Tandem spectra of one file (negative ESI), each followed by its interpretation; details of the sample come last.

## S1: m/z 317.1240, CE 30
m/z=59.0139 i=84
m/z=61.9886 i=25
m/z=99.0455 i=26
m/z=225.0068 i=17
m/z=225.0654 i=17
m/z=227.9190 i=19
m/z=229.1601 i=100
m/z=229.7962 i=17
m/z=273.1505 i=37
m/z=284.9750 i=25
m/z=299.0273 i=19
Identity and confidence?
Ion formula C14H21O8-; adduct and structure open. This scan alone may not settle the call. Much of the strong signal is not assigned to this ion. The spectrum may be mixed. It comes off at 0.7 min.

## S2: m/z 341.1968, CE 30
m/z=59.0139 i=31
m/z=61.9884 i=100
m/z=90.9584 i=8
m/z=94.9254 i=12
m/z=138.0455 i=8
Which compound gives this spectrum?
Ion formula C18H29O6-; adduct and structure open. This scan alone may not settle the call. Much of the strong signal is not assigned to this ion. The spectrum may be mixed. It comes off at 0.7 min.

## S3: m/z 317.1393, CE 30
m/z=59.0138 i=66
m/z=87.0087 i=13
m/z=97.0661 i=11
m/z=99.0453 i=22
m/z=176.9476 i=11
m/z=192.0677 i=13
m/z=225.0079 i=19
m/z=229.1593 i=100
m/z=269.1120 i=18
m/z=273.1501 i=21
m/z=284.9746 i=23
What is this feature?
Ion formula probably C18H21O5-. The spectrum may be mixed. It comes off at 0.6 min.
Peak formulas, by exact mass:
  m/z 273.1501 C17H21O3- (CO2 lost)
  m/z 229.1593 C16H21O- (C2O4 lost)
  m/z 99.0453 C5H7O2-
  m/z 97.0661 C6H9O-
  m/z 87.0087 C3H3O3-
  m/z 59.0138 C2H3O2-

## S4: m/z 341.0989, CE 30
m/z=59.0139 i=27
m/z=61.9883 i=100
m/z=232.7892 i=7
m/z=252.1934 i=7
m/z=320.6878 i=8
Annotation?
Ion formula probably C14H17N2O8-. This scan alone may not settle the call. The spectrum may be mixed. It comes off at 0.6 min.
Peak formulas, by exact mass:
  m/z 59.0139 C2H3O2-

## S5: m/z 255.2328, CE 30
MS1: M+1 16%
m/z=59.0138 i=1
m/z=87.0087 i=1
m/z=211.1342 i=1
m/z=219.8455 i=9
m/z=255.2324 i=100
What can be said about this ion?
Ion formula C16H31O2-; adduct and structure open. This scan alone may not settle the call. It comes off at 0.6 min.

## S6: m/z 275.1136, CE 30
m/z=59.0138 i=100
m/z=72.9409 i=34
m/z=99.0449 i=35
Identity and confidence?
Ion formula probably C12H19O7-. The spectrum may be mixed. It comes off at 0.6 min.
Peak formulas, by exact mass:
  m/z 99.0449 C5H7O2- (C7H12O5 lost)
  m/z 59.0138 C2H3O2-

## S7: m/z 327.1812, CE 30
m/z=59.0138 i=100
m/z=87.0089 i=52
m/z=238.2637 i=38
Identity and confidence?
Ion formula probably C17H27O6-. The spectrum may be mixed. It comes off at 0.7 min.
Peak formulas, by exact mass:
  m/z 87.0089 C3H3O3-
  m/z 59.0138 C2H3O2-

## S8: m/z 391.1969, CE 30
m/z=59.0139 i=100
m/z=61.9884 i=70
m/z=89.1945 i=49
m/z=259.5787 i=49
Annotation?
Ion formula C18H31O9-; adduct and structure open. This scan alone may not settle the call. Much of the strong signal is not assigned to this ion. The spectrum may be mixed. It comes off at 0.7 min.

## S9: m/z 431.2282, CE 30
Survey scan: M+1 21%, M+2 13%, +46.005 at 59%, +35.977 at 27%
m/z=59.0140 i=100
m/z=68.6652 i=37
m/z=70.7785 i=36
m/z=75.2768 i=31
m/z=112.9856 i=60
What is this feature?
Ion formula C21H35O9-; adduct and structure open. This scan alone may not settle the call. Much of the strong signal is not assigned to this ion. It comes off at 0.7 min.

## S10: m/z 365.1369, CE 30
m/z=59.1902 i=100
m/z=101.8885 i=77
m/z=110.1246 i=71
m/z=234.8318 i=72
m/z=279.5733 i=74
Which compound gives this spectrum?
Ion formula probably C16H26ClO7-. Another ion of the same compound would help confirm this. Much of the strong signal is not assigned to this ion. The spectrum may be mixed. It comes off at 0.6 min.

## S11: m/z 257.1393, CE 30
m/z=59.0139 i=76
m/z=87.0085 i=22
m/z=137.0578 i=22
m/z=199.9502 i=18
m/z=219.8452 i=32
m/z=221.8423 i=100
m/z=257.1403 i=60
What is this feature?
Ion formula C13H21O5-; adduct and structure open. This scan alone may not settle the call. The spectrum may be mixed. It comes off at 0.7 min.

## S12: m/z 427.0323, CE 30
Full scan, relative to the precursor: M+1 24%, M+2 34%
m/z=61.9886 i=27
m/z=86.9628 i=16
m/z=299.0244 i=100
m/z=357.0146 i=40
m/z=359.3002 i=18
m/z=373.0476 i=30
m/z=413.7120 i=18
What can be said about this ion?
No confident match or formula. It comes off at 0.7 min.

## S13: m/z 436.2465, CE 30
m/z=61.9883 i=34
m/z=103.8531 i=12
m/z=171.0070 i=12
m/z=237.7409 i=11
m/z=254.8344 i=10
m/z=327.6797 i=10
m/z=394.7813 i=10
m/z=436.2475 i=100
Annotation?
Ion formula probably C20H39NO7P-. This scan alone may not settle the call. The spectrum may be mixed. It comes off at 0.6 min.

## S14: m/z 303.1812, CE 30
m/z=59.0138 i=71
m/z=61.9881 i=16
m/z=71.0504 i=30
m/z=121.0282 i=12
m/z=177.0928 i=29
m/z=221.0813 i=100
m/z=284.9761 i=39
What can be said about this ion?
Ion formula C15H27O6-; adduct and structure open. This scan alone may not settle the call. Much of the strong signal is not assigned to this ion. The spectrum may be mixed. It comes off at 0.7 min.

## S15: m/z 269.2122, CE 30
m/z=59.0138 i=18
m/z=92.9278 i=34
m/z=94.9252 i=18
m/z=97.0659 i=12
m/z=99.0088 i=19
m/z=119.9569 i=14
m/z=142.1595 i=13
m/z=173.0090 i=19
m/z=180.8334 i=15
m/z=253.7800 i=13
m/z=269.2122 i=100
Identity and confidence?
Ion formula probably C16H29O3-. This scan alone may not settle the call. The spectrum may be mixed. It comes off at 0.7 min.

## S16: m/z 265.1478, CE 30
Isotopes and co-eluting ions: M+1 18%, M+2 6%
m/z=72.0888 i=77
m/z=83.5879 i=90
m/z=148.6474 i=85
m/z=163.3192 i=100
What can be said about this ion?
Ion formula probably C12H25O4S-. This scan alone may not settle the call. Much of the strong signal is not assigned to this ion. It comes off at 0.7 min.

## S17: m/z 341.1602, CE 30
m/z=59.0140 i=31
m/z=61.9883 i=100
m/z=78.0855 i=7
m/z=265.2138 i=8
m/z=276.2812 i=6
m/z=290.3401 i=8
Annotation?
Ion formula probably C17H25O7-. This scan alone may not settle the call. Much of the strong signal is not assigned to this ion. The spectrum may be mixed. It comes off at 0.7 min.

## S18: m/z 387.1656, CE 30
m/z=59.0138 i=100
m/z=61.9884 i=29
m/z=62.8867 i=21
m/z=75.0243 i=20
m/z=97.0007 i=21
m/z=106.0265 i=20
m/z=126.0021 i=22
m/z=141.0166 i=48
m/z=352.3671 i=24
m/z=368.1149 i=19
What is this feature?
Ion formula probably C18H27O9-. This scan alone may not settle the call. Much of the strong signal is not assigned to this ion. The spectrum may be mixed. It comes off at 0.7 min.

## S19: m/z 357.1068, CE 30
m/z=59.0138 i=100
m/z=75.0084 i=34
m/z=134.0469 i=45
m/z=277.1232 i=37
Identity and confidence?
[M+CH3COO]- of C11H15N5O3S, probably 5'-methylthioadenosine, CSCC1OC(n2cnc3c(N)ncnc32)C(O)C1O. The selected precursor is its M+1 isotope peak. The spectrum may be mixed. It comes off at 0.7 min.

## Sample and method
Acquired on: Thermo Orbitrap ID-X Tribrid
Run details: method: negative mode lipidomics, C18; run type: pooled QC; chromatography: Reversed phase; Thermo Accucore Vanquish C18+ UHPLC (100 x 2.1mm, 1.5um); material: Worms
Title: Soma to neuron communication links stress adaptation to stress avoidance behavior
